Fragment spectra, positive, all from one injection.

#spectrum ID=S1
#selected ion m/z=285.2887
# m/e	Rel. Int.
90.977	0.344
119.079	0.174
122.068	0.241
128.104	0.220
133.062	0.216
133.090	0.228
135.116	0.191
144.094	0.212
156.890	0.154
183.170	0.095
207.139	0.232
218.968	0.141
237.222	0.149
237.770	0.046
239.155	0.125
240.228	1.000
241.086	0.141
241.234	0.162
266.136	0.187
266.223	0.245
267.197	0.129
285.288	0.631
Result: The ion is C17H37N2O+. A better scan would help confirm this. Some main peaks are unassigned, so the spectrum may be mixed. RT 290 s.

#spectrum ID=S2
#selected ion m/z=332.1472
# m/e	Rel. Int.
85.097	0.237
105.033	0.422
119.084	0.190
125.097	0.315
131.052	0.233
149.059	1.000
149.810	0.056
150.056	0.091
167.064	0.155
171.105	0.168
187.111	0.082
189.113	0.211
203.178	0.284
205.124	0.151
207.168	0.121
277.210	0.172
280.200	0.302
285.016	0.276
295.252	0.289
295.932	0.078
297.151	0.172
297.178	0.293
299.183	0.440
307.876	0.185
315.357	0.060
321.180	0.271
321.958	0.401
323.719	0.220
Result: Tentative composition C18H22NO5+. A better scan would help confirm this. Some main peaks are unassigned, so the spectrum may be mixed. RT 296 s.

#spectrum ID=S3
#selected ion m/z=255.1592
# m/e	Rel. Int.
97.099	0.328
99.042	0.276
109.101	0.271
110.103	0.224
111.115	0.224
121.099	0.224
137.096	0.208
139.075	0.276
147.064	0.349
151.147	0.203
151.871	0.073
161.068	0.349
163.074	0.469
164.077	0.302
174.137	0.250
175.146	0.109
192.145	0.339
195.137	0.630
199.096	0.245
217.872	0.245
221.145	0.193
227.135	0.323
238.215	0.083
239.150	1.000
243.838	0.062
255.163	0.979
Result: Mass differences fit C4H8 to 199.096, C2H4O2 to 195.137, C6H10O4 to 109.101. No formula scored well. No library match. RT 278 s.

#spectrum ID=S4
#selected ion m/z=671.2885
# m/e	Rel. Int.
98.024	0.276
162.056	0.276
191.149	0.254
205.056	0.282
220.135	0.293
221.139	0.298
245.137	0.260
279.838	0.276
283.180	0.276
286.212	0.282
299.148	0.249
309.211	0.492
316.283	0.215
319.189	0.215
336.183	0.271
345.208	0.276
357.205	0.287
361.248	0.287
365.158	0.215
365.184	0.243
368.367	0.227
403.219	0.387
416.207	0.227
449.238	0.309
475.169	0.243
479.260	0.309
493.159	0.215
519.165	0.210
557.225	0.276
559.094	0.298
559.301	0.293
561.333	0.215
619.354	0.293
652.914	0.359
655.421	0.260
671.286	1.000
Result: Ion C30H48NaO15+, likely [M+Na]+ of C30H48O15; structure open. Another ion of the same compound would help confirm this. RT 302 s.
Peak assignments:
  671.286 = C30H48NaO15+ (precursor)
  519.165 = C20H32NaO14+ (loss of C10H16O)
  475.169 = C17H31O15+ (loss of C13H17Na)
  403.219 = C16H35O11+
  361.248 = C24H34NaO+
  345.208 = C21H29O4+
  221.139 = C10H21O5+

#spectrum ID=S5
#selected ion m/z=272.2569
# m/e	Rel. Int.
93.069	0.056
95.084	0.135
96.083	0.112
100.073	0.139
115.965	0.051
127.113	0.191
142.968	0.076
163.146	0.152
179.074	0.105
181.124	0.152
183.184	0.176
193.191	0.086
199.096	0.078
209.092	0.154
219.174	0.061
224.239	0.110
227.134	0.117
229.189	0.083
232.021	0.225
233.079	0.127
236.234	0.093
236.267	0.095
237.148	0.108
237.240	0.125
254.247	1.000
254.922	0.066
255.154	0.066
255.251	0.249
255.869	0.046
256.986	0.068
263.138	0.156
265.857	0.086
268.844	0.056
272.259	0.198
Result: Tentative composition C16H34NO2+. Some main peaks are unassigned, so the spectrum may be mixed. RT 303 s.

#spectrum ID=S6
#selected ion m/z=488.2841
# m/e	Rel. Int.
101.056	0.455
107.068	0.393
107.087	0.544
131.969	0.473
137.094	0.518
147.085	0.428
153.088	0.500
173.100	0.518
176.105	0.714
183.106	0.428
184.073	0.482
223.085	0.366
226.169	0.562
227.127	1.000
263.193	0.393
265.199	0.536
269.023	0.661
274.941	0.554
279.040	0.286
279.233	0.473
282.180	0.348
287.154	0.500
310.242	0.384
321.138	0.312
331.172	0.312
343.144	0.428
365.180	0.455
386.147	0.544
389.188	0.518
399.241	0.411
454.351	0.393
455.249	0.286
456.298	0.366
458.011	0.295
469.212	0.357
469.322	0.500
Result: Low-mass fragments fit 107.087 C8H11+. No formula scored well. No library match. RT 295 s.

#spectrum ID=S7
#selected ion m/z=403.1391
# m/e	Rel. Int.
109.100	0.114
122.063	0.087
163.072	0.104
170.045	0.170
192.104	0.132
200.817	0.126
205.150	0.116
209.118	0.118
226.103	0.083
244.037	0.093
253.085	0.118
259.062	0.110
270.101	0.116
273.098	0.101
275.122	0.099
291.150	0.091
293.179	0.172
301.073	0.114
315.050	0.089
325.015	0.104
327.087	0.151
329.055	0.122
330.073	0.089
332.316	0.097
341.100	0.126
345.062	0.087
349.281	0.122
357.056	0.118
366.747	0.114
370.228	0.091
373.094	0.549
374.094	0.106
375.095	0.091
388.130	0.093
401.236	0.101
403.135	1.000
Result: Ion C21H23O8+, likely [M+H]+ of C21H22O8; structure open. RT 290 s.

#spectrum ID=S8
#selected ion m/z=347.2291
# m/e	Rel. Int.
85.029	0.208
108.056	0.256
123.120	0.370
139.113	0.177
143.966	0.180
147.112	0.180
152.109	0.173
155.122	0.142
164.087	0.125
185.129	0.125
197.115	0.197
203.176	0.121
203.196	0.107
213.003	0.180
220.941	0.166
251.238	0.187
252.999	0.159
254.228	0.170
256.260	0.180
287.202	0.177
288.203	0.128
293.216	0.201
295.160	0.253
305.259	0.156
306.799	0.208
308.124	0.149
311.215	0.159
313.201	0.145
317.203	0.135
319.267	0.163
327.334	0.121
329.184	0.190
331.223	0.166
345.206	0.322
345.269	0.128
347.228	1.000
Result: Low-mass fragments fit 147.112 C6H15N2O2+, 139.113 C9H15O+, 85.029 C4H5O2+. No formula scored well. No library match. RT 308 s.

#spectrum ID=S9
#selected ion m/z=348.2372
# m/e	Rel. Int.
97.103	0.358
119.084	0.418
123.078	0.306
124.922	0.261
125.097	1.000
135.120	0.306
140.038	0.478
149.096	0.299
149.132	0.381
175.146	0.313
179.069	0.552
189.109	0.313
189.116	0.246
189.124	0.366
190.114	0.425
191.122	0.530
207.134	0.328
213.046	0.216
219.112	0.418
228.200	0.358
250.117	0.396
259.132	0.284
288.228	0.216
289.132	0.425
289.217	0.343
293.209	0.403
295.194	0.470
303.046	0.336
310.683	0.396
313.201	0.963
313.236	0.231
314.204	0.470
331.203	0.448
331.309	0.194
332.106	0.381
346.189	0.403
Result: Mass differences fit H2O + NH3 to 313.201. Low-mass fragments fit 125.097 C8H13O+. No formula scored well. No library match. RT 294 s.

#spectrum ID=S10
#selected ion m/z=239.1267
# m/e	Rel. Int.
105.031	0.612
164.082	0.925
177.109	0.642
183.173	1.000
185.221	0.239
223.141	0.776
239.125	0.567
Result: Tentative composition C13H19O4+. A better scan would help confirm this. Some main peaks are unassigned, so the spectrum may be mixed. RT 284 s.

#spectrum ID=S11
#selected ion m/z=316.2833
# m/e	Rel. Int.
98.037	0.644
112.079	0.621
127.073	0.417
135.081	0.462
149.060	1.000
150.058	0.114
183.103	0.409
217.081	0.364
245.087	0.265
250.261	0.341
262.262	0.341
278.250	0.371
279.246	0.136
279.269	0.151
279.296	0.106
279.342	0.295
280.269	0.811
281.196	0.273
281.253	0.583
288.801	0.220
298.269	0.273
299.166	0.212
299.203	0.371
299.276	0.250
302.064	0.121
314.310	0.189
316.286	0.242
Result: Tentative composition C18H38NO3+. A better scan would help confirm this. Some main peaks are unassigned, so the spectrum may be mixed. RT 295 s.

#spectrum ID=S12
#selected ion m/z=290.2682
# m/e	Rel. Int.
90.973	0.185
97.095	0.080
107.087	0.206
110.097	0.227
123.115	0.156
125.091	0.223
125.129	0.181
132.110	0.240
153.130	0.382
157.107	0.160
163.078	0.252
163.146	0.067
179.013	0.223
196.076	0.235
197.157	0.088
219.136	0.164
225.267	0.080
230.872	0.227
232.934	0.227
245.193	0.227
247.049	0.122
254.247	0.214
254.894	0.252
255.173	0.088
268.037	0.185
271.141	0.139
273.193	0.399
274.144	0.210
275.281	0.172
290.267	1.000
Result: Tentative composition C16H36NO3+. A better scan would help confirm this. Some main peaks are unassigned, so the spectrum may be mixed. RT 292 s.

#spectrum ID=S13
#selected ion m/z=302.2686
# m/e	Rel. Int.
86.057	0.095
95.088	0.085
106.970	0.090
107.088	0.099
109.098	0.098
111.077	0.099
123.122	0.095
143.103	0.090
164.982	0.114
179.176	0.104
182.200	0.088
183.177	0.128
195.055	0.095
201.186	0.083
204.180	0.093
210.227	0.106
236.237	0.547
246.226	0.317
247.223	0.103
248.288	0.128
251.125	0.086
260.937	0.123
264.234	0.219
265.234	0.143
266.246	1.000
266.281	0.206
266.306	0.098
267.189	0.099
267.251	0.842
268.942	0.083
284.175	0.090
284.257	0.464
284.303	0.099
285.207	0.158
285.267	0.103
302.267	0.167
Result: Tentative composition C17H36NO3+. RT 281 s.

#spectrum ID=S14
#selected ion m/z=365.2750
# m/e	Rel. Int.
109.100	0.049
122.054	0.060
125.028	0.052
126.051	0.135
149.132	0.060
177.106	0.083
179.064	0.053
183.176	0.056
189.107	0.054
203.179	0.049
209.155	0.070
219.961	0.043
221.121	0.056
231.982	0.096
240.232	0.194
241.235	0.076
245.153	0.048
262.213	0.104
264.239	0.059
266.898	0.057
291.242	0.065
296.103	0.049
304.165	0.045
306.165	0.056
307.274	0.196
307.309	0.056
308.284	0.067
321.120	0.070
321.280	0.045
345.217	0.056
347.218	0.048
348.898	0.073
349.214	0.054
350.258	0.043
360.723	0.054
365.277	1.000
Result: Tentative composition C19H38N2NaO3+. A better scan would help confirm this. RT 285 s.

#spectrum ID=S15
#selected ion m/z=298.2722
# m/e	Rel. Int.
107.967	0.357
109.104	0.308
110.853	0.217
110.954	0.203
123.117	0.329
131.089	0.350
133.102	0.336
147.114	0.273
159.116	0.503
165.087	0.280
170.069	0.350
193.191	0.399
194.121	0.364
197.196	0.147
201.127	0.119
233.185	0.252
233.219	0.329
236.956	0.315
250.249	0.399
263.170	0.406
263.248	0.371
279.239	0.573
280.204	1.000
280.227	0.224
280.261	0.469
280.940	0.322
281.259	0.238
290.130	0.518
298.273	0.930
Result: The ion is C18H36NO2+. A better scan would help confirm this. Some main peaks are unassigned, so the spectrum may be mixed. RT 298 s.

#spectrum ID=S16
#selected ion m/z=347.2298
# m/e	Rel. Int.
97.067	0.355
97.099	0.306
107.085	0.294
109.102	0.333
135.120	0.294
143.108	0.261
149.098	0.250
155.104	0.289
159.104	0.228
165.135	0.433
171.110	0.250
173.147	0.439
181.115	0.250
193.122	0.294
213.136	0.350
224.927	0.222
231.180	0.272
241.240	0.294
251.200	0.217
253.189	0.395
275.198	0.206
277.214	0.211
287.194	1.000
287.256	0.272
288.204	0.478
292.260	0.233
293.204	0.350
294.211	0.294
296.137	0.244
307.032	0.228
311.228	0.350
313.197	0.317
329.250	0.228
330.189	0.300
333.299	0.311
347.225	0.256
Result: Tentative composition C15H31N4O5+. This spectrum alone may not be enough to confirm it. RT 279 s.

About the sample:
Sample origin: Homo sapiens
Mass spectrometer: maXis
This injection: material: skin swab, Arm; treatment: personal products resumed; clinical group: healthy; time: week 9; method: C18 positive ESI, maXis Q-TOF
Data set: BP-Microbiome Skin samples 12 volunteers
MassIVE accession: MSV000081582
